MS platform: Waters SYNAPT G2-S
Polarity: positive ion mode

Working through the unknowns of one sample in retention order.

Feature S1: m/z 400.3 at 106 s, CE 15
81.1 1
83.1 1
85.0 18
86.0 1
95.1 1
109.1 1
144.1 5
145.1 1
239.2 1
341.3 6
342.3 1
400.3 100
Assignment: Ion formula C23H46NO4+; adduct and structure open. This scan alone may not settle the call.

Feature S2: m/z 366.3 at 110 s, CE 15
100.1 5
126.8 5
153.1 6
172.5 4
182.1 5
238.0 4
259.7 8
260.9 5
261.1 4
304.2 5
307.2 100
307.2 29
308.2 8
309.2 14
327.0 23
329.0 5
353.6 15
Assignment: A weak lead: CAR 12:0, C19H37NO4, [M+Na]+. Another ion of the same compound would help confirm this.

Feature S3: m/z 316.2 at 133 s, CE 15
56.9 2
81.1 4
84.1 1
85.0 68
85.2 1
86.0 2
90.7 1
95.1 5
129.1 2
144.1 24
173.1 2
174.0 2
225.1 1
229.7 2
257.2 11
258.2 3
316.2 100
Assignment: Ion formula C17H34NO4+; adduct and structure open. This scan alone may not settle the call.

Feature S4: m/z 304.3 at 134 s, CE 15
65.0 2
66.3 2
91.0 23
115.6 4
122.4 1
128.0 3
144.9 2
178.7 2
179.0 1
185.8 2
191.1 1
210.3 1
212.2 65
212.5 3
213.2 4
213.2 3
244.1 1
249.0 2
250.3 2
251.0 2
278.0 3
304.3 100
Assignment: Ion formula C21H38N+; adduct and structure open. This scan alone may not settle the call.

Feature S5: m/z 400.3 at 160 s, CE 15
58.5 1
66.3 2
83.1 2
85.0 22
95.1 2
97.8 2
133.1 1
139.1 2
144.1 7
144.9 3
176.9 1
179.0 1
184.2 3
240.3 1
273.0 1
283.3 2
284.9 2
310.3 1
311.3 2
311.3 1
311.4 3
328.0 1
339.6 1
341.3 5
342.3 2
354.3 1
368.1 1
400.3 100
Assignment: Ion formula C23H46NO4+; adduct and structure open. This scan alone may not settle the call.

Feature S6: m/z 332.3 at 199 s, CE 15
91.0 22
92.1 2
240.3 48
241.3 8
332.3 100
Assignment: Ion formula C23H42N+; adduct and structure open. This scan alone may not settle the call.

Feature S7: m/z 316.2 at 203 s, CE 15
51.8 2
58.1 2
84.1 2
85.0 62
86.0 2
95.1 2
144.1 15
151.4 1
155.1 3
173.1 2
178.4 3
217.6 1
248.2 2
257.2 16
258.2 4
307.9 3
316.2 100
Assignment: Ion formula C17H34NO4+; adduct and structure open. This scan alone may not settle the call.

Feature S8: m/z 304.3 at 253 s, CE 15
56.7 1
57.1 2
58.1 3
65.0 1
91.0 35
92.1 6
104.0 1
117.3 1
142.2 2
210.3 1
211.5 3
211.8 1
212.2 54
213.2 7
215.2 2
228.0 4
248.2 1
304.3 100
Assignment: Ion formula C21H38N+; adduct and structure open. This scan alone may not settle the call.

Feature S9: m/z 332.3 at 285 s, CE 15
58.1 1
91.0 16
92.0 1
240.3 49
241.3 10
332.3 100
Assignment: Ion formula C23H42N+; adduct and structure open. This scan alone may not settle the call.

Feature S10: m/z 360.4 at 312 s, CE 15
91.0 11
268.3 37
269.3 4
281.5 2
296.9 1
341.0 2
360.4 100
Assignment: [M]+ of C25H46N; a weak lead is Cetalkonium, CCCCCCCCCCCCCCCC[N+](C)(C)Cc1ccccc1 or something close to it. This scan alone may not settle the call.
Ranked candidates for C25H46N [M]+: Cetalkonium, CCCCCCCCCCCCCCCC[N+](C)(C)Cc1ccccc1, p=0.58; benzyl-diethyl-tetradecylazanium, CCCCCCCCCCCCCC[N+](CC)(CC)Cc1ccccc1, p=0.03; not listed, p=0.39

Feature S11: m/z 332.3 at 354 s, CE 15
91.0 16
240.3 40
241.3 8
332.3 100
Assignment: Ion formula C23H42N+; adduct and structure open. This scan alone may not settle the call.

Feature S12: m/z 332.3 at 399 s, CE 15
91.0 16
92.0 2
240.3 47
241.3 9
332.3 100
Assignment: Ion formula C23H42N+; adduct and structure open. This scan alone may not settle the call.

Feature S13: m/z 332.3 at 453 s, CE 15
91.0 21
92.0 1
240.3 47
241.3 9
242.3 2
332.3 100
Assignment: Ion formula C23H42N+; adduct and structure open. This scan alone may not settle the call.

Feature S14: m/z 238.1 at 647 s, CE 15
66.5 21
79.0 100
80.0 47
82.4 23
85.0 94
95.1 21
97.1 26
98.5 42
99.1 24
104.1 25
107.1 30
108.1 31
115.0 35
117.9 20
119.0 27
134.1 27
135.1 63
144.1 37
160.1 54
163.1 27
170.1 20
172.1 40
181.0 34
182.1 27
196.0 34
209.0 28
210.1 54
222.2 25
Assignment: Reads as multiply charged ion. Another ion of the same compound would help confirm this.
